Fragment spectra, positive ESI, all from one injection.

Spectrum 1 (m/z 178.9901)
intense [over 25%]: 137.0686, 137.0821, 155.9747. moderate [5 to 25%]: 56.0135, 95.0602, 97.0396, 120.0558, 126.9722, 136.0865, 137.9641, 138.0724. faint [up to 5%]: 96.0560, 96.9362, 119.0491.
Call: No formula scored well. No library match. Eluted at 600 s.

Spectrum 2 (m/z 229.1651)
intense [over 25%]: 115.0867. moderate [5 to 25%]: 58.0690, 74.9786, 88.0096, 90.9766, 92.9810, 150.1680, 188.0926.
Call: Ion formula C10H21N4O2+; adduct and structure open. This scan alone may not settle the call. Confidence 0.92. Eluted at 602 s.
Peak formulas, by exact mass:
- 115.0867 C5H11N2O+ (loss of C5H10N2O)

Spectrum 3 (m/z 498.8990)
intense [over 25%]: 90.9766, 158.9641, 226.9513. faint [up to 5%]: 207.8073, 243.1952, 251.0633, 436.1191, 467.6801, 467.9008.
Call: Probably not a sample metabolite as such: salt cluster ion, C7H3O10F6Na6+. Confidence 0.96. Eluted at 604 s.

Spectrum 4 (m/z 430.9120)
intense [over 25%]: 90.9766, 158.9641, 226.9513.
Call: Probably not a sample metabolite as such: salt cluster ion, C6H6O12Na7+. Confidence 0.84. Eluted at 605 s.

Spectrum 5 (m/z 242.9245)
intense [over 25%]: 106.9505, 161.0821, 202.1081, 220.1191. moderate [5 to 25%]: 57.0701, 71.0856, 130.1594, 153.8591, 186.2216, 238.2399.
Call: No formula scored well. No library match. Eluted at 605 s.

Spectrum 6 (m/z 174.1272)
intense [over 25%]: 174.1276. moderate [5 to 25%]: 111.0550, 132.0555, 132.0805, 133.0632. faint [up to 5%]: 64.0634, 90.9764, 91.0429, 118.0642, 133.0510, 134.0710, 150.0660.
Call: Best ion formula, uncertain: C12H16N+. Eluted at 605 s.

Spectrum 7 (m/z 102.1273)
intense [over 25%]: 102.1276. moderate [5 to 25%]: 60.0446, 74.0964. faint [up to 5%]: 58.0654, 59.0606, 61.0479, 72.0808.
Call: Ion formula C6H16N+; adduct and structure open. Likely class: Organonitrogen compounds. Confidence 0.99. Eluted at 613 s.
Peak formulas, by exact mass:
- 58.0654 C3H8N+ (loss of C3H8)
- 72.0808 C4H10N+ (loss of C2H6)
- 74.0964 C4H12N+ (loss of C2H4)
- 102.1276 C6H16N+ precursor

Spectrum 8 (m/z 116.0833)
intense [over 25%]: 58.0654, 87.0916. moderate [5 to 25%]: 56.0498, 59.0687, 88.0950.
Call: Small ions: 58.0654 C3H8N+, 56.0498 C3H6N+. No formula scored well. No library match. Eluted at 614 s.

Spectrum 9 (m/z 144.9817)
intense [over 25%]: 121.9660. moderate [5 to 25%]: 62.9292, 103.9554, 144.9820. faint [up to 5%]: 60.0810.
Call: Reads as inorganic or metal-containing ion. Confidence 0.80. Eluted at 615 s.

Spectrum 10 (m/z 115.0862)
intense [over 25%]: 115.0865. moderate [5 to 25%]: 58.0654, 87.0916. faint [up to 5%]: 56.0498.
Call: [M+H]+ of C5H10N2O; best candidate, uncertain: 1,3-Dimethyl-2-imidazolidinone, CN1CCN(C)C1=O. Confidence 0.68. Eluted at 616 s.
Possible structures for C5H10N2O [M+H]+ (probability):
- 1,3-Dimethyl-2-imidazolidinone, CN1CCN(C)C1=O, p=0.68
- 1-methylpiperazin-2-one, CN1CCNCC1=O, p=0.07
- not listed, p=0.25
Peak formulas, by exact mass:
- 56.0498 C3H6N+ (loss of C2H5NO)
- 58.0654 C3H8N+ (loss of C2H3NO)
- 87.0916 C4H11N2+ (loss of CO)
- 115.0865 C5H11N2O+ precursor

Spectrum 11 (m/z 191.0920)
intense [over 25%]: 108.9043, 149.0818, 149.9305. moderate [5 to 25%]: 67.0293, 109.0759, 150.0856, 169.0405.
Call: Ion formula C9H11N4O+; adduct and structure open. This scan alone may not settle the call. Eluted at 619 s.

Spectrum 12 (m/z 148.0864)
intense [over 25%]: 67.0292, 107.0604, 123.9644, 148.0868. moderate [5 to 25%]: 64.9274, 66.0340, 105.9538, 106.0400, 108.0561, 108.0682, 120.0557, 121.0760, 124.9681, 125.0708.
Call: Best ion formula, uncertain: C8H10N3+. Eluted at 621 s.

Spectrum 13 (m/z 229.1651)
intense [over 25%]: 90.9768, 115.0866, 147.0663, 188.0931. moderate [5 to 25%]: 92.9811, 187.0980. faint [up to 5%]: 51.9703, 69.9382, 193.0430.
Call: Ion formula C10H21N4O2+; adduct and structure open. This scan alone may not settle the call. Much of the strong signal is not assigned to this ion. Eluted at 623 s.

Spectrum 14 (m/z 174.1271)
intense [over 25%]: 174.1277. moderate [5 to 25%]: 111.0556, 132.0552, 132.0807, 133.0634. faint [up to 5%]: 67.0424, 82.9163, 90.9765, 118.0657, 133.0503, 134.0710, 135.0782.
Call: Best ion formula, uncertain: C12H16N+. Eluted at 625 s.

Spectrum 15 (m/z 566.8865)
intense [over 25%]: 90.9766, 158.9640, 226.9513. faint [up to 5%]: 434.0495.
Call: Reads as inorganic or metal-containing ion. Confidence 0.80. Eluted at 625 s.

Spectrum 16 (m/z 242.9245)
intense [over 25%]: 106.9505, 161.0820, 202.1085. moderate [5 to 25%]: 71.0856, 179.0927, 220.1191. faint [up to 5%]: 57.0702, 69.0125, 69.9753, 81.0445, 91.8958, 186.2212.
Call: No formula scored well. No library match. Eluted at 626 s.

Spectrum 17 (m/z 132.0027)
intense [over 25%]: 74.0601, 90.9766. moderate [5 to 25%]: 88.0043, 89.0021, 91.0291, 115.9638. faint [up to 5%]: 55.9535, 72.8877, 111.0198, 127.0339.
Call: No formula scored well. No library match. Eluted at 626 s.

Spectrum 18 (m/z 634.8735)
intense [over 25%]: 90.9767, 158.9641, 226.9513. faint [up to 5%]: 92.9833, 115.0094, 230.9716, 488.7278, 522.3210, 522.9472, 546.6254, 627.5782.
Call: Reads as inorganic or metal-containing ion. Confidence 0.80. Eluted at 628 s.

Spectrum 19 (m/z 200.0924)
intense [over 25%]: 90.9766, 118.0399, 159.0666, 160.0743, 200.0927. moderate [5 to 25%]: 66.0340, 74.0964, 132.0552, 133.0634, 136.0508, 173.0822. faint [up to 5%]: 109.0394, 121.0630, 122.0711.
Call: Ion formula C10H10N5+; adduct and structure open. Confidence 0.95. Eluted at 629 s.
Peak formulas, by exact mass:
- 66.0340 C4H4N+ (loss of C6H6N4)
- 118.0399 C6H4N3+ (loss of C4H6N2)
- 132.0552 C7H6N3+ (loss of C3H4N2)
- 159.0666 C8H7N4+ (loss of C2H3N)
- 160.0743 C8H8N4+•
- 173.0822 C9H9N4+ (loss of HCN)
- 200.0927 C10H10N5+ precursor

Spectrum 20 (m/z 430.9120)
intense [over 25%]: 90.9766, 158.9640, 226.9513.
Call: Probably not a sample metabolite as such: salt cluster ion, C6H6O12Na7+. Confidence 0.84. Eluted at 630 s.

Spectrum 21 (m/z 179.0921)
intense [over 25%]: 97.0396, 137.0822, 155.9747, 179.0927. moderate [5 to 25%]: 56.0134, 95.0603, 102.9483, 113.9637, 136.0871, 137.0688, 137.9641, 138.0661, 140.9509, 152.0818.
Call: Best ion formula, uncertain: C8H11N4O+. Confidence 0.80. Eluted at 633 s.
Peak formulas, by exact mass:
- 56.0134 C2H2NO+ (loss of C6H9N3)
- 95.0603 C5H7N2+ (loss of C3H4N2O)
- 97.0396 C4H5N2O+ (loss of C4H6N2)
- 136.0871 C7H10N3+ (loss of HNCO)
- 137.0822 C6H9N4+ (loss of C2H2O)
- 138.0661 C6H8N3O+ (loss of C2H3N)
- 152.0818 C7H10N3O+ (loss of HCN)
- 179.0927 C8H11N4O+ precursor

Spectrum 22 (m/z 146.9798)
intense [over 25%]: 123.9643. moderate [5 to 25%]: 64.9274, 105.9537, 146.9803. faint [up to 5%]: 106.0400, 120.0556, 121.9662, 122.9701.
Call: Probably not a sample metabolite as such: magnesium adduct ion, MgC2H4N2O2Cl+. Confidence 0.69. Eluted at 633 s.

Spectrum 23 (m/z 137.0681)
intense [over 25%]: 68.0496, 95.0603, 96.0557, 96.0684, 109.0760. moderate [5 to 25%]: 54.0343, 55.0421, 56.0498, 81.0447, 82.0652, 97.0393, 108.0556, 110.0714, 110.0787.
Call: Small ions: 108.0556 C5H6N3+, 96.0557 C4H6N3+, 95.0603 C5H7N2+, 82.0652 C5H8N+, 81.0447 C4H5N2+, 68.0496 C4H6N+, 56.0498 C3H6N+, 54.0343 C3H4N+. No formula scored well. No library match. Eluted at 635 s.

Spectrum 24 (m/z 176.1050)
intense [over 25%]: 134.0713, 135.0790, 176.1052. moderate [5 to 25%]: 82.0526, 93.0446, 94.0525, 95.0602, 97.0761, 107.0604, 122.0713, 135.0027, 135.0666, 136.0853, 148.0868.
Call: Small ions: 148.0868 C8H10N3+, 135.0666 C6H7N4+, 134.0713 C7H8N3+, 122.0713 C6H8N3+, 107.0604 C6H7N2+, 97.0761 C5H9N2+. No formula scored well. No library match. Eluted at 636 s.

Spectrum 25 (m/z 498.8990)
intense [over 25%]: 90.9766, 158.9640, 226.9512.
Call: Probably not a sample metabolite as such: salt cluster ion, C7H3O10F6Na6+. Confidence 0.96. Eluted at 638 s.

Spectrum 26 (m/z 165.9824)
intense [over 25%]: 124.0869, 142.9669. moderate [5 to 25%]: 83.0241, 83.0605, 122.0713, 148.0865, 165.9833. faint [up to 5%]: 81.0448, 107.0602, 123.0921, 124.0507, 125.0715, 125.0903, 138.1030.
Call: No formula scored well. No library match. Eluted at 640 s.

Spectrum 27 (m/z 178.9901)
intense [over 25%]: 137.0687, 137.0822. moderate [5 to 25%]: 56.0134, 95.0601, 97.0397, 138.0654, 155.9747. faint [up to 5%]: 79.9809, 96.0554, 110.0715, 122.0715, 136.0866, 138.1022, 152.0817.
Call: No formula scored well. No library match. Eluted at 640 s.

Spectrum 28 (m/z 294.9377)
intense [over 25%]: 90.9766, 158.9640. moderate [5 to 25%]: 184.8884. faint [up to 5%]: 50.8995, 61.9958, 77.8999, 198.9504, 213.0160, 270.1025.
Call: Reads as inorganic or metal-containing ion. Confidence 0.80. Eluted at 655 s.

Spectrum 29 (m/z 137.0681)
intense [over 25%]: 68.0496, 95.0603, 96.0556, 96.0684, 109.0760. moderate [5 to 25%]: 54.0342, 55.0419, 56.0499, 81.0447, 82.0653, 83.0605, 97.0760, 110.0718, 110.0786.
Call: Small ions: 97.0760 C5H9N2+, 96.0556 C4H6N3+, 95.0603 C5H7N2+, 83.0605 C4H7N2+, 82.0653 C5H8N+, 81.0447 C4H5N2+, 68.0496 C4H6N+, 56.0499 C3H6N+, 54.0342 C3H4N+. No formula scored well. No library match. Eluted at 656 s.

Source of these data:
Organism: Equus quagga boehmi
Mass spectrometer: Q Exactive
Sample: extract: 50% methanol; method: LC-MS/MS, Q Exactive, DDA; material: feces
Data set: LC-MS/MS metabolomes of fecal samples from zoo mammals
